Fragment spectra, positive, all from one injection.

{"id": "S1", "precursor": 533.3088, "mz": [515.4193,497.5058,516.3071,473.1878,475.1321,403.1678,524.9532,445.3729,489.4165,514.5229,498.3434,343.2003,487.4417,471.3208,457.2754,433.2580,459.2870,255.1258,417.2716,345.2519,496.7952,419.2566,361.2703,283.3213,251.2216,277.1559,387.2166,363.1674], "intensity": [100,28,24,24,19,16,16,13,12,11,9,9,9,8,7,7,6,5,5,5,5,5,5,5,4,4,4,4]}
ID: Best ion formula, uncertain: C30H45O8+. A better scan would help confirm this. tR 11.5 min.

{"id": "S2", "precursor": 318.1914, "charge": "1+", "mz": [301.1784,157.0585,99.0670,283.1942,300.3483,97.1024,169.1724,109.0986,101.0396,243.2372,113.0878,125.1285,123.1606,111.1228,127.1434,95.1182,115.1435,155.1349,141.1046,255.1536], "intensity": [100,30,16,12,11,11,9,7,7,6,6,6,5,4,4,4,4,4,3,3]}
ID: The ion is C15H28NO6+. A better scan would help confirm this. Some main peaks are unassigned, so the spectrum may be mixed. tR 11.8 min.

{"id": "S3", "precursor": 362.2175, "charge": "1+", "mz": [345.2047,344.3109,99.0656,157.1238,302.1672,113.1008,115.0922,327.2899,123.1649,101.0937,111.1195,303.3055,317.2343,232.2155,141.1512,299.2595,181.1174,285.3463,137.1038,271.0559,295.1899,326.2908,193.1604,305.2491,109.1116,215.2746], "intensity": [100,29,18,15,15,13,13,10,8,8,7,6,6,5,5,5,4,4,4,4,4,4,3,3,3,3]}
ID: The ion is C17H32NO7+. A better scan would help confirm this. tR 11.9 min.

{"id": "S4", "precursor": 449.3373, "charge": "1+", "mz": [449.3375,431.3275,432.3242,389.2091,391.3547,319.2418,361.3535,404.9948,413.3672,335.2183,349.2863,403.2687,291.2692,239.1542,318.2541,237.2037,375.1989,414.3241,265.2401,277.3106,433.1444,263.1949,169.0924,307.2143,329.2102,371.2323,293.1829,309.1860], "intensity": [100,54,16,15,8,7,7,6,6,6,6,4,4,4,4,3,3,3,3,3,3,3,2,2,2,2,2,2], "ion": ["C26H45N2O4+ (precursor)","C26H43N2O3+ (H2O lost)","","","","C24H31+","","","","","C21H37N2O2+","","C20H35O+","C16H19N2+","","","","","","","","","","","","","",""]}
ID: Best ion formula, uncertain: C26H45N2O4+. tR 11.9 min.

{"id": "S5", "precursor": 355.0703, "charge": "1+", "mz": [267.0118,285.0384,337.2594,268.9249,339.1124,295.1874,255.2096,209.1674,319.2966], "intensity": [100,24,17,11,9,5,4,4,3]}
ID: Likely siloxane background ion. A better scan would help confirm this. tR 12.0 min.

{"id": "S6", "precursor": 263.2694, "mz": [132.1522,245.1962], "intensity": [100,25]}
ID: Best ion formula, uncertain: C14H35N2O2+. A better scan would help confirm this. Some main peaks are unassigned, so the spectrum may be mixed. tR 12.0 min.

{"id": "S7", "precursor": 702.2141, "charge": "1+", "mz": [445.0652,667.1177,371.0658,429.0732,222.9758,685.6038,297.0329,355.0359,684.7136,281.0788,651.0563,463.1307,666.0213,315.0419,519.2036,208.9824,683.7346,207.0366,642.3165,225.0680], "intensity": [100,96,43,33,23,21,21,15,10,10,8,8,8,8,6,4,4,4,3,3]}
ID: Likely siloxane background ion. A better scan would help confirm this. tR 12.2 min.

{"id": "S8", "precursor": 565.2477, "charge": "1+", "mz": [509.1857,223.0521,453.1233,279.1147,271.2057,215.1432,565.2481,335.1773,397.0608,297.1252,377.0912,241.0625,159.0805,213.1640,193.0412,243.1745,104.1069,175.0155], "intensity": [100,66,56,52,30,25,24,15,12,8,8,8,7,6,5,5,4,3], "ion": ["C25H35O7P2+ (C4H8 lost)","C11H12O3P+","C21H27O7P2+","C15H20O3P+","C19H27O+","C15H19O+","C29H43O7P2+ (precursor)","C19H28O3P+","C17H19O7P2+","C15H22O4P+","C15H23O7P2+","C11H14O4P+","C11H11O+","C16H21+","","C17H23O+","",""]}
ID: Best ion formula, uncertain: C29H43O7P2+. tR 12.3 min.

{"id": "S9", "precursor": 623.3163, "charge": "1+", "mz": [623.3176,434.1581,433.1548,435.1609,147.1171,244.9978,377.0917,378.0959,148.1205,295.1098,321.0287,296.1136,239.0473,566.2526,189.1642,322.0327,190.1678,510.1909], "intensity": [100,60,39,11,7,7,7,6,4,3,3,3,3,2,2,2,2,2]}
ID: Best ion formula, uncertain: C33H51O7P2+. What was isolated is the M+2 isotope of that ion. tR 12.3 min.

{"id": "S10", "precursor": 621.3096, "charge": "1+", "mz": [565.2867,509.2249,335.2135,271.2214,241.2399,279.1360,433.2805,215.1892,453.1794], "intensity": [100,33,16,12,7,4,4,3,3], "ion": ["C30H47O6P2+ (C3H4O lost)","","","","","","","",""]}
ID: C33H51O7P2+; most likely C33H50O7P2 as [M+H]+. No structure assigned. Class: Benzene and substituted derivatives. A better scan would help confirm this. tR 12.4 min.
Possible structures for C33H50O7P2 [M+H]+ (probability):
- CC(C)(C)c1ccc(OP2OCC3(CO2)COP(=O)(Oc2ccc(C(C)(C)C)cc2C(C)(C)C)OC3)c(C(C)(C)C)c1, p=0.29
- CC(C)(C)c1ccc(OP2(=O)OCC3(CO2)COP(=O)(c2ccc(C(C)(C)C)cc2C(C)(C)C)OC3)c(C(C)(C)C)c1 (in silico), p=0.03
- not listed, p=0.68

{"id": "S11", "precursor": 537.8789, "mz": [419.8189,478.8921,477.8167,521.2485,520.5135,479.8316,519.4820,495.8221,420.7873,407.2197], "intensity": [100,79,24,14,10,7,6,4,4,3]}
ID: Likely inorganic or metal-containing ion. tR 12.5 min.

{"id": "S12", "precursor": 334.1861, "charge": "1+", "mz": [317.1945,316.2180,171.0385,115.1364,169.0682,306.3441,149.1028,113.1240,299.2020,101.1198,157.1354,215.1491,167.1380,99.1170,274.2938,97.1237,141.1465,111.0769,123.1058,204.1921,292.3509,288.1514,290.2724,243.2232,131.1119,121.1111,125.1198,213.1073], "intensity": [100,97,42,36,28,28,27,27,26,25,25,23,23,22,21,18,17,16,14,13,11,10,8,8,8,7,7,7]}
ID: The ion is C15H28NO7+. A better scan would help confirm this. tR 12.5 min.

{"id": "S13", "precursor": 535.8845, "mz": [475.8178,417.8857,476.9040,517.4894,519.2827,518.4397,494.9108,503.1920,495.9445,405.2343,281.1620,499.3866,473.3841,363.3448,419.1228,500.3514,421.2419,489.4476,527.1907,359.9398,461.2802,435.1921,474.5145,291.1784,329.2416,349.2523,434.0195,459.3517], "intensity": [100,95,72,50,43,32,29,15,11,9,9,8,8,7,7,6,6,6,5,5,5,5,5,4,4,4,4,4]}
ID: Likely inorganic or metal-containing ion. A better scan would help confirm this. tR 12.6 min.

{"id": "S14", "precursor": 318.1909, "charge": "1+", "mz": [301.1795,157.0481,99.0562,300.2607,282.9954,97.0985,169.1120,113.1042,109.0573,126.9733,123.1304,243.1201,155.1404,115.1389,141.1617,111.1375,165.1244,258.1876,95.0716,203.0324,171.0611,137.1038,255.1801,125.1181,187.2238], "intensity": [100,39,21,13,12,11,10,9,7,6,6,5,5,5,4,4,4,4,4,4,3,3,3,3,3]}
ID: The ion is C15H28NO6+. A better scan would help confirm this. Some main peaks are unassigned, so the spectrum may be mixed. tR 12.6 min.

{"id": "S15", "precursor": 263.2693, "charge": "1+", "mz": [132.1385,104.9922,245.1539,217.1588], "intensity": [100,10,5,3], "ion": ["C7H18NO+","","",""]}
ID: Best ion formula, uncertain: C14H35N2O2+. tR 12.6 min.

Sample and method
Organism or sample type: Homo sapiens
Acquired on: LTQ Velos ETD
Sample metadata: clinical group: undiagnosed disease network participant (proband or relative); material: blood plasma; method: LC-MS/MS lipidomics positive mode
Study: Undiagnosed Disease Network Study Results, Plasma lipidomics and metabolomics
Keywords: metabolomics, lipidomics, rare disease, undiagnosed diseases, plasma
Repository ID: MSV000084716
